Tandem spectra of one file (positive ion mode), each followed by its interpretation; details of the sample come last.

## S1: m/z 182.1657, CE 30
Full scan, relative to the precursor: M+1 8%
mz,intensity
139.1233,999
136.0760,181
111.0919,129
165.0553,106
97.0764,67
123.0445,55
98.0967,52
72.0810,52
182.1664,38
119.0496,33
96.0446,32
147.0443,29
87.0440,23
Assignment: Likely formula C10H19N3 ([M+H]+, ion C10H20N3+). Confidence 0.79. tR 479 s.
Peak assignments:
m/z 72.0810 C4H10N+
m/z 97.0764 C5H9N2+ (loss of C5H11N)
m/z 98.0967 C6H12N+ (loss of C4H8N2)
m/z 111.0919 C6H11N2+ (loss of C4H9N)
m/z 139.1233 C8H15N2+ (loss of C2H5N)
m/z 182.1664 precursor

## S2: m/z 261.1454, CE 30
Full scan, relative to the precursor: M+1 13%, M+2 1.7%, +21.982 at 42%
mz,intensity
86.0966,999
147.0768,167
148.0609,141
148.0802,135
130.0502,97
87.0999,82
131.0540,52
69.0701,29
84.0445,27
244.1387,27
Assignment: [M+H]+ of C11H20N2O5; probably Leu-Glu, CC(C)CC(N)C(=O)NC(CCC(=O)O)C(=O)O or a near isomer. Likely class: Carboxylic acids and derivatives. Confidence 0.72. tR 487 s.
Structure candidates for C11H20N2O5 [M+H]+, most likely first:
0.16 Isoleucylglutamate, CCC(C)C(N)C(=O)NC(CCC(=O)O)C(=O)O
0.08 Leu-Glu, CC(C)CC(N)C(=O)NC(CCC(=O)O)C(=O)O
0.76 something else
Peak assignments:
m/z 86.0966 C5H12N+
m/z 130.0502 C5H8NO3+
m/z 147.0768 C5H11N2O3+
m/z 148.0609 C5H10NO4+

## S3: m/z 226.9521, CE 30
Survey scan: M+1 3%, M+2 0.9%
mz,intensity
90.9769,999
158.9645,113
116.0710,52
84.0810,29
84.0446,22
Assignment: Likely inorganic or metal-containing ion. Confidence 0.80. tR 478 s.

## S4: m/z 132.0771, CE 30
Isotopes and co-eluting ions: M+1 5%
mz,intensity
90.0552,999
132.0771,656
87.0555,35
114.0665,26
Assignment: [M+H]+ of C4H9N3O2, probably Creatine, CN(CC(=O)O)C(=N)N. Likely class: Carboxylic acids and derivatives. Confidence 0.86. tR 490 s.
Structure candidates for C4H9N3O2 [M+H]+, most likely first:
0.86 Creatine, CN(CC(=O)O)C(=N)N
0.14 something else
Peak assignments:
m/z 90.0552 C3H8NO2+ (loss of CH2N2)
m/z 132.0771 precursor

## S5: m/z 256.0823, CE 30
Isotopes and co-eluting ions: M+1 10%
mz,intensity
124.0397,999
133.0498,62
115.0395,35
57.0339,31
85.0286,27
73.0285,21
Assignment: [M]+ of C11H14NO6, probably ribosylnicotinic acid, O=C([O-])c1ccc[n+](C2OC(CO)C(O)C2O)c1. Likely class: Organooxygen compounds. Confidence 0.83. tR 488 s.
Structure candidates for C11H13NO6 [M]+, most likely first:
0.83 ribosylnicotinic acid, O=C([O-])c1ccc[n+](C2OC(CO)C(O)C2O)c1
0.17 something else
Peak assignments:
m/z 124.0397 C6H6NO2+ (piece *[n+]1cccc(C(=O)[O-])c1)
m/z 133.0498 C5H9O4+ (piece *C1OC(CO)C(O)C1O)

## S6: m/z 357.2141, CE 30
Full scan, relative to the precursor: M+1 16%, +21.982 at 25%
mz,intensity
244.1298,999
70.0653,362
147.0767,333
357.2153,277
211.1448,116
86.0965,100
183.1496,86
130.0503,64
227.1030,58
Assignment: [M+H]+ of C16H28N4O5; a weak lead is Ile-Pro-Gln, CCC(C)C(N)C(=O)N1CCCC1C(=O)NC(CCC(N)=O)C(=O)O or something close to it. Confidence 0.53. tR 480 s.
Structure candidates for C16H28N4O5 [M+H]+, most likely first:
0.38 Ile-Pro-Gln, CCC(C)C(N)C(=O)N1CCCC1C(=O)NC(CCC(N)=O)C(=O)O
0.20 Leu-Pro-Gln, CC(C)CC(N)C(=O)N1CCCC1C(=O)NC(CCC(N)=O)C(=O)O
0.42 something else
Peak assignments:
m/z 70.0653 C4H8N+
m/z 86.0965 C5H12N+
m/z 130.0503 C5H8NO3+
m/z 147.0767 C5H11N2O3+
m/z 183.1496 C10H19N2O+
m/z 211.1448 C11H19N2O2+
m/z 227.1030 C10H15N2O4+
m/z 244.1298 C10H18N3O4+
m/z 357.2153 precursor

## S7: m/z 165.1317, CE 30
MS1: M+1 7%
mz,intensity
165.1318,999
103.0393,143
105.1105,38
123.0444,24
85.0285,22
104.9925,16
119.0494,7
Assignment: Neutral losses: C2H4O2 to 105.1105. Formula: undetermined. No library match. tR 477 s.

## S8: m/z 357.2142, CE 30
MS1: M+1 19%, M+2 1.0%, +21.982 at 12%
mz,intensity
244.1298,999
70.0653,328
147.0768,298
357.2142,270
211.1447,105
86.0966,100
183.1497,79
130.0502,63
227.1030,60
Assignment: [M+H]+ of C16H28N4O5; a weak lead is Ile-Pro-Gln, CCC(C)C(N)C(=O)N1CCCC1C(=O)NC(CCC(N)=O)C(=O)O or something close to it. Confidence 0.53. tR 484 s.
Structure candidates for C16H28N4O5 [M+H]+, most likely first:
0.38 Ile-Pro-Gln, CCC(C)C(N)C(=O)N1CCCC1C(=O)NC(CCC(N)=O)C(=O)O
0.20 Leu-Pro-Gln, CC(C)CC(N)C(=O)N1CCCC1C(=O)NC(CCC(N)=O)C(=O)O
0.42 something else
Peak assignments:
m/z 70.0653 C4H8N+
m/z 86.0966 C5H12N+
m/z 130.0502 C5H8NO3+
m/z 147.0768 C5H11N2O3+
m/z 183.1497 C10H19N2O+
m/z 211.1447 C11H19N2O2+
m/z 227.1030 C10H15N2O4+
m/z 244.1298 C10H18N3O4+
m/z 357.2142 precursor

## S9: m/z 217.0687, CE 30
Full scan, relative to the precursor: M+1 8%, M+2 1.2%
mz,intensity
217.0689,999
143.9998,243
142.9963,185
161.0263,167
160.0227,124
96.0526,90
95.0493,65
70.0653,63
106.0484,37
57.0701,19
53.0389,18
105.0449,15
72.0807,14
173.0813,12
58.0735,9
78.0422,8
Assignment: Low-mass fragments fit 105.0449 C6H5N2+, 70.0653 C4H8N+, 57.0701 C4H9+, 53.0389 C4H5+. Formula: undetermined. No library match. tR 481 s.

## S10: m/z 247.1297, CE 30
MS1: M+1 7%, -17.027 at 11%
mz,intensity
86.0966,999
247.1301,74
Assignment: Best ion formula, uncertain: C10H19N2O5+. Likely class: Carboxylic acids and derivatives. Confidence 0.59. tR 483 s.
Structure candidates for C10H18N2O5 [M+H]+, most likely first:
0.35 Ile-Asp, CCC(C)C(N)C(=O)NC(CC(=O)O)C(=O)O
0.06 Leu-Asp, CC(C)CC(N)C(=O)NC(CC(=O)O)C(=O)O
0.59 something else
Peak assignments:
m/z 86.0966 C5H12N+
m/z 247.1301 precursor

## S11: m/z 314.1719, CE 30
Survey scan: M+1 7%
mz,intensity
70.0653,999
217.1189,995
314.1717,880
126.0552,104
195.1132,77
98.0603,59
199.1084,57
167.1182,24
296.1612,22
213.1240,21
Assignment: [M+H]+ of C14H23N3O5; a weak lead is Pro-Pro-Thr, CC(O)C(NC(=O)C1CCCN1C(=O)C1CCCN1)C(=O)O or something close to it. Likely class: Polypeptides. Confidence 0.68. tR 493 s.
Structure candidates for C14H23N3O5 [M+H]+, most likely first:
0.68 Pro-Pro-Thr, CC(O)C(NC(=O)C1CCCN1C(=O)C1CCCN1)C(=O)O
0.32 something else
Peak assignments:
m/z 70.0653 C4H8N+
m/z 98.0603 C5H8NO+
m/z 126.0552 C6H8NO2+
m/z 195.1132 C10H15N2O2+
m/z 199.1084 C9H15N2O3+
m/z 217.1189 C9H17N2O4+ (loss of C5H7NO)
m/z 314.1717 precursor

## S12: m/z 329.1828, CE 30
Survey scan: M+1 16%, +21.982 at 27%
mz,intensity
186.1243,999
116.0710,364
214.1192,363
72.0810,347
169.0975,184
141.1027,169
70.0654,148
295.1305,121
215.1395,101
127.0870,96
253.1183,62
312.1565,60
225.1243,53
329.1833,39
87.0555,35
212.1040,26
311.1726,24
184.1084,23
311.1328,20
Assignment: [M+H]+ of C14H24N4O5; a weak lead is Asn-Val-Pro, CC(C)C(NC(=O)C(N)CC(N)=O)C(=O)N1CCCC1C(=O)O or something close to it. Likely class: Carboxylic acids and derivatives. Confidence 0.60. tR 483 s.
Structure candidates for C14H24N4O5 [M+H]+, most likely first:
0.60 Asn-Val-Pro, CC(C)C(NC(=O)C(N)CC(N)=O)C(=O)N1CCCC1C(=O)O
0.40 something else
Peak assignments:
m/z 70.0654 C4H8N+
m/z 72.0810 C4H10N+
m/z 116.0710 C5H10NO2+
m/z 127.0870 C6H11N2O+
m/z 141.1027 C7H13N2O+
m/z 169.0975 C8H13N2O2+
m/z 186.1243 C8H16N3O2+
m/z 214.1192 C9H16N3O3+
m/z 215.1395 C10H19N2O3+
m/z 225.1243 C11H17N2O3+
m/z 253.1183 C12H17N2O4+ (loss of C2H8N2O)
m/z 312.1565 C14H22N3O5+ (loss of NH3)
m/z 329.1833 precursor

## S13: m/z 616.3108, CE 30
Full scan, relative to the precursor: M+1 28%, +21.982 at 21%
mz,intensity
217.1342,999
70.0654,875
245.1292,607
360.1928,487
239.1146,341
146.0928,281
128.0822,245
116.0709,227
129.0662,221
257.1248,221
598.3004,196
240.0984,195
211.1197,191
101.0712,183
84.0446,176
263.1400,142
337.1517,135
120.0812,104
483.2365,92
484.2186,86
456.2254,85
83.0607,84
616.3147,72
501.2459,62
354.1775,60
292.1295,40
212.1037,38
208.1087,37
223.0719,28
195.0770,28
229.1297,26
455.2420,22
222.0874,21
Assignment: [M+H]+ of C29H41N7O8; a weak lead is NC(=O)CCC(N)C(=O)NC(CCC(N)=O)C(=O)N1CCCC1C(=O)NC(Cc1ccccc1)C(=O)N1CCCC1C(=O)O or something close to it. Likely class: Polypeptides. Confidence 0.70. tR 491 s.
Structure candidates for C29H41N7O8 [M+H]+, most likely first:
0.70 NC(=O)CCC(N)C(=O)NC(CCC(N)=O)C(=O)N1CCCC1C(=O)NC(Cc1ccccc1)C(=O)N1CCCC1C(=O)O
0.30 something else
Peak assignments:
m/z 70.0654 C4H8N+
m/z 83.0607 C4H7N2+
m/z 84.0446 C4H6NO+
m/z 101.0712 C4H9N2O+
m/z 116.0709 C5H10NO2+
m/z 120.0812 C8H10N+
m/z 128.0822 C5H10N3O+
m/z 129.0662 C5H9N2O2+
m/z 146.0928 C5H12N3O2+
m/z 211.1197 C9H15N4O2+
m/z 217.1342 C13H17N2O+
m/z 239.1146 C10H15N4O3+
m/z 240.0984 C10H14N3O4+
m/z 245.1292 C14H17N2O2+
m/z 257.1248 C10H17N4O4+
m/z 263.1400 C14H19N2O3+
m/z 292.1295 C14H18N3O4+
m/z 337.1517 C15H21N4O5+
m/z 354.1775 C15H24N5O5+
m/z 360.1928 C19H26N3O4+
m/z 456.2254 C23H30N5O5+
m/z 483.2365 C24H31N6O5+
m/z 501.2459 C24H33N6O6+
m/z 598.3004 C29H40N7O7+ (loss of H2O)
m/z 616.3147 precursor

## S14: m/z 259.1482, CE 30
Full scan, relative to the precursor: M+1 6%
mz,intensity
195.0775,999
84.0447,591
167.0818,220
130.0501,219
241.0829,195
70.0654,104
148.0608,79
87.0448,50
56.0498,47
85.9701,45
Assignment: Low-mass fragments fit 84.0447 C4H6NO+, 70.0654 C4H8N+. Formula: undetermined. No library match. tR 484 s.

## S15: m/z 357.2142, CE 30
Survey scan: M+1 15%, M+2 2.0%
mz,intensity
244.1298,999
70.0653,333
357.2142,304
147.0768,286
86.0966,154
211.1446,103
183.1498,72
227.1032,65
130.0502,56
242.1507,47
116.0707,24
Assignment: [M+H]+ of C16H28N4O5; a weak lead is Ile-Pro-Gln, CCC(C)C(N)C(=O)N1CCCC1C(=O)NC(CCC(N)=O)C(=O)O or something close to it. Confidence 0.52. tR 491 s.
Structure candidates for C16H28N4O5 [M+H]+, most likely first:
0.24 Leu-Pro-Gln, CC(C)CC(N)C(=O)N1CCCC1C(=O)NC(CCC(N)=O)C(=O)O
0.15 Ile-Pro-Gln, CCC(C)C(N)C(=O)N1CCCC1C(=O)NC(CCC(N)=O)C(=O)O
0.61 something else
Peak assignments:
m/z 70.0653 C4H8N+
m/z 86.0966 C5H12N+
m/z 130.0502 C5H8NO3+
m/z 147.0768 C5H11N2O3+
m/z 183.1498 C10H19N2O+
m/z 211.1446 C11H19N2O2+
m/z 227.1032 C10H15N2O4+
m/z 242.1507 C11H20N3O3+
m/z 244.1298 C10H18N3O4+
m/z 357.2142 precursor

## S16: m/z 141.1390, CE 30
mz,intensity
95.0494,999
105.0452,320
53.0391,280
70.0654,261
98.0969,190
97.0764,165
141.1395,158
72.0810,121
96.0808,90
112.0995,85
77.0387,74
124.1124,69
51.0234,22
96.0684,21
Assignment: Likely formula C8H16N2 ([M+H]+, ion C8H17N2+). The spectrum may be mixed. tR 484 s.

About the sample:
Species: Homo sapiens
Mass spectrometer: Thermo Q Exactive Plus Orbitrap
Time: time point 11
Material: jejunum lumen supernatant
Method: HILIC, positive mode
Sample metadata: factor: Time point 11
Data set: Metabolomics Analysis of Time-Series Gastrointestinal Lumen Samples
